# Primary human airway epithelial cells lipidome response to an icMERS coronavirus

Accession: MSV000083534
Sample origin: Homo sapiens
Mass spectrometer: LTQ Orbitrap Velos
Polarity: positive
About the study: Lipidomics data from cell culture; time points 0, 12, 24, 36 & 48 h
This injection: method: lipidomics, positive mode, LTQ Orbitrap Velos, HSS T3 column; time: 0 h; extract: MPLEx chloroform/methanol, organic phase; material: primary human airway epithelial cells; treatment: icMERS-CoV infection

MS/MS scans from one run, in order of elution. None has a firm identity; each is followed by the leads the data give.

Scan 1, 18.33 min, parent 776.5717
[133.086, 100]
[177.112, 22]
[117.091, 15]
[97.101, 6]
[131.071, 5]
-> Small ions: 133.086 C6H13O3+, 117.091 C6H13O2+, 97.101 C7H13+.

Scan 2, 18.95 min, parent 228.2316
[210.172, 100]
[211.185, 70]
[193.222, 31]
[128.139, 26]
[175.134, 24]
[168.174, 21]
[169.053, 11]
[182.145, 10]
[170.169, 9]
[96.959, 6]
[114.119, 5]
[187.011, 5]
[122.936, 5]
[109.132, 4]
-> Ion formula probably C14H30NO+. Much of the strong signal is not assigned to this ion.

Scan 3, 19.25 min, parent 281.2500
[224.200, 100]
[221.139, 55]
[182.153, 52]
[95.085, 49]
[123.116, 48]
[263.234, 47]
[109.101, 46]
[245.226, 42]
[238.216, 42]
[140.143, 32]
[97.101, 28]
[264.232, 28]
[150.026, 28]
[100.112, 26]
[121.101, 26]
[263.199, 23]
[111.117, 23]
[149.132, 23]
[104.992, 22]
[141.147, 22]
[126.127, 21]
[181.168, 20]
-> Not annotated.

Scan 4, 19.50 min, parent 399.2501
[299.220, 100] "C17H31O4+ (CH9O3P lost)"
[199.041, 14]
[381.432, 11]
[255.265, 11]
[296.353, 8]
-> Likely Tri(butoxyethyl)phosphate, CCCCOCCOP(=O)(OCCOCCCC)OCCOCCCC (C18H39O7P, [M+H]+). Likely class: Organic phosphoric acids and derivatives. A better scan would help confirm this.
Chance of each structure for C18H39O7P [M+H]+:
Tri(butoxyethyl)phosphate, CCCCOCCOP(=O)(OCCOCCCC)OCCOCCCC, p=0.85
none of these, p=0.15

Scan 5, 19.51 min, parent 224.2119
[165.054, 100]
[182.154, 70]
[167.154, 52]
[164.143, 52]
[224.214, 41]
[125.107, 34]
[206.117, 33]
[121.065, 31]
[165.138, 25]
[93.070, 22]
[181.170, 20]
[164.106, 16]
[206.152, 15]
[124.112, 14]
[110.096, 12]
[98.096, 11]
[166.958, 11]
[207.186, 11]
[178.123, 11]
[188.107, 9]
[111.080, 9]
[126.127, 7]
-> Ion formula probably C13H26N3+. This spectrum alone may not be enough to confirm it.

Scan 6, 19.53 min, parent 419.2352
[307.109, 100] "C16H20O4P+ (C8H16 lost)"
[251.046, 88] "C12H12O4P+ (C12H24 lost)"
[363.170, 35] "C20H28O4P+ (C4H8 lost)"
[360.840, 22]
[109.101, 20] "C8H13+"
[123.080, 19] "C8H11O+"
[123.117, 17] "C9H15+"
[292.199, 13]
[401.303, 13]
[95.085, 12] "C7H11+"
[135.080, 9] "C9H11O+"
[111.044, 9]
[125.096, 9] "C8H13O+"
[149.096, 8] "C10H13O+"
[205.195, 7] "C15H25+"
[250.086, 7]
[119.085, 7] "C9H11+"
[197.077, 6]
[206.965, 6]
[236.889, 6]
[95.950, 5]
[125.977, 5]
-> Likely formula C24H35O4P ([M+H]+, ion C24H36O4P+).

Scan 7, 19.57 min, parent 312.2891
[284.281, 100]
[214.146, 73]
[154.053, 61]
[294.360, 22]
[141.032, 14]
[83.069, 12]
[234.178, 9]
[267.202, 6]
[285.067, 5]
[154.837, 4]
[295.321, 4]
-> Ion formula probably C19H38NO2+. Much of the strong signal is not assigned to this ion.

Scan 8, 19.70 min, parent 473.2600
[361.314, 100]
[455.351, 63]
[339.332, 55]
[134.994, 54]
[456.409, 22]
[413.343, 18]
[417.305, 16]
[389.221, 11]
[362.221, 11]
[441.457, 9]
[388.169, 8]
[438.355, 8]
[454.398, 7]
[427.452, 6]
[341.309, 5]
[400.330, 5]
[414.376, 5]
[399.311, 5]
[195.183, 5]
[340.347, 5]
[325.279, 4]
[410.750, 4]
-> The ion is C22H43NaO7P+. A better scan would help confirm this. Much of the strong signal is not assigned to this ion.
